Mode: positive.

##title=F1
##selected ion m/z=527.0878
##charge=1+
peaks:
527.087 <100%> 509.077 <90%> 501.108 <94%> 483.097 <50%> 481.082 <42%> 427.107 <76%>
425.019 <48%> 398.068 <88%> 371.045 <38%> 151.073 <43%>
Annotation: Neutral losses: H2O to 509.077, CO2 to 483.097, CH2O2 to 481.082. Retention 4.5 min.

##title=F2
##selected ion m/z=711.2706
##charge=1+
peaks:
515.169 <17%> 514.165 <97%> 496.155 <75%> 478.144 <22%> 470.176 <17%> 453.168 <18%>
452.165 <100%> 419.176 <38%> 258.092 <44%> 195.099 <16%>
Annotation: Not annotated. Retention 3.9 min.

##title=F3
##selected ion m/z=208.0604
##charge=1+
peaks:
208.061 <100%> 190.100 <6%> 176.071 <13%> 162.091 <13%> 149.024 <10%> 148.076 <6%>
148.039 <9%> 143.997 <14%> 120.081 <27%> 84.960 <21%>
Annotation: Best ion formula, uncertain: C10H10NO4+. Retention 2.1 min.

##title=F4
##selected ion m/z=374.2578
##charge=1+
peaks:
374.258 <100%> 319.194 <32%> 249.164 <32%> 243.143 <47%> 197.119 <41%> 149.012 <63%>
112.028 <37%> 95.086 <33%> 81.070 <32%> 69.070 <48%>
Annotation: Fragments with one fitting formula: 95.086 C7H11+, 81.070 C6H9+, 69.070 C5H9+. Retention 7.5 min.

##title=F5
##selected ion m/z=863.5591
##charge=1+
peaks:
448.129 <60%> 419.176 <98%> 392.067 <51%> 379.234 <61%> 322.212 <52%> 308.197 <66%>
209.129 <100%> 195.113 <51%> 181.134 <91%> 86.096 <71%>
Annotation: Fragments with one fitting formula: 86.096 C5H12N+. Possible markers: 86.096 (leucine or isoleucine immonium). Retention 5.6 min.

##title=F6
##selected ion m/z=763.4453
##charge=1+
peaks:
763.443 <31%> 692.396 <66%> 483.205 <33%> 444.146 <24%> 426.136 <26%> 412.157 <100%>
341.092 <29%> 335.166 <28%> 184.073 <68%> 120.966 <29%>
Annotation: Unassigned. Retention 8.0 min.

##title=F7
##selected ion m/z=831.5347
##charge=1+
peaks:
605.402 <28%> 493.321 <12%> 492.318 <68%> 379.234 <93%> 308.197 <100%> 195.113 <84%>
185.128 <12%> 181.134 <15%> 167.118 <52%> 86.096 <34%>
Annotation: Fragments with one fitting formula: 167.118 C9H15N2O+, 86.096 C5H12N+. Possible markers: 86.096 (leucine or isoleucine immonium). Retention 5.6 min.

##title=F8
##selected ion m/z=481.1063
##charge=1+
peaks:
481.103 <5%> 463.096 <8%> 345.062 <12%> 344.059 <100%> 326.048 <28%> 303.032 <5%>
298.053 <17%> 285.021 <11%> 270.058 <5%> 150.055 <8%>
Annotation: Ranked ion formulas (unconfirmed): C18H22N2NaO12+ (95% of fragment height). Retention 5.3 min.

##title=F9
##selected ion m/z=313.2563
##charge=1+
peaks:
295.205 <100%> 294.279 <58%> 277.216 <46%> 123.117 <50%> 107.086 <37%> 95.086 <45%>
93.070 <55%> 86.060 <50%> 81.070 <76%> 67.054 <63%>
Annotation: Fragments with one fitting formula: 123.117 C9H15+, 107.086 C8H11+, 95.086 C7H11+, 93.070 C7H9+, 86.060 C4H8NO+, 81.070 C6H9+, 67.054 C5H7+. Retention 6.1 min.

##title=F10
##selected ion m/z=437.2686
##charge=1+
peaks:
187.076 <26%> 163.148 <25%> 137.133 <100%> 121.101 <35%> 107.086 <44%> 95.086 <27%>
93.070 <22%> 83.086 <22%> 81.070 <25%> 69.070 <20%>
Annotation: Best ion formula, uncertain: C28H37O4+. This scan alone may not settle the call. Estimated probability 0.70. Retention 7.4 min.
Peak formulas, by exact mass: 69.070 C5H9+ | 81.070 C6H9+ | 83.086 C6H11+ | 93.070 C7H9+ | 95.086 C7H11+ | 107.086 C8H11+ | 121.101 C9H13+ | 137.133 C10H17+ | 163.148 C12H19+ | 187.076 C12H11O2+

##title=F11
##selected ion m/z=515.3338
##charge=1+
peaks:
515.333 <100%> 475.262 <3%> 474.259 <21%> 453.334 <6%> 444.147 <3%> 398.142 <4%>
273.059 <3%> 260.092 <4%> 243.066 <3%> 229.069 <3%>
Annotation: Unknown. Retention 8.2 min.

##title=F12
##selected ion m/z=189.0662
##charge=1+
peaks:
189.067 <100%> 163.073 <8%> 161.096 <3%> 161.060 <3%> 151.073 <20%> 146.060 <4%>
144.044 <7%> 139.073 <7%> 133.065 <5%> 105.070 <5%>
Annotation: Neutral losses: HNCO to 146.060, CH3NO to 144.044. Fragments with one fitting formula: 105.070 C8H9+. Retention 3.1 min.

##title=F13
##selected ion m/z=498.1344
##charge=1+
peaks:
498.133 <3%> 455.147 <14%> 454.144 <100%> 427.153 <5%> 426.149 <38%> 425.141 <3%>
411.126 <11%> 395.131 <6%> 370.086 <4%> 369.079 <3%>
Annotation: Neutral losses: CO2 to 454.144. Ranked ion formulas (unconfirmed): C32H20NO5+ (81% of fragment height). Assuming C32H20NO5+: assigned ions: 454.144 C31H20NO3+, 426.149 C30H20NO2+. Retention 3.0 min.

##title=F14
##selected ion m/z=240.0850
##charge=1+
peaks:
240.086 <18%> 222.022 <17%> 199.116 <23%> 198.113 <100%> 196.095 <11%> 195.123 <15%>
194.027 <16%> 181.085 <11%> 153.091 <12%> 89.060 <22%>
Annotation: Neutral losses: CO2 to 196.095. Fragments with one fitting formula: 153.091 C9H13O2+, 89.060 C4H9O2+. Possible markers: 89.060 (polyethylene glycol unit). Retention 2.2 min.

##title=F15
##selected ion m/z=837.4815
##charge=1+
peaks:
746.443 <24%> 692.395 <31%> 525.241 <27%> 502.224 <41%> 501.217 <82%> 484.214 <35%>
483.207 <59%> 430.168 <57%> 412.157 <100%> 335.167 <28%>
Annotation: Unknown. Retention 7.5 min.

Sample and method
Sample origin: Alternaria
Instrument: Q Exactive
Sample: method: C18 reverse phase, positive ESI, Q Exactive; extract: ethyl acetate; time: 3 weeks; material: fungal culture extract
Title: Chemical and Genetic Fungal Diversity
MassIVE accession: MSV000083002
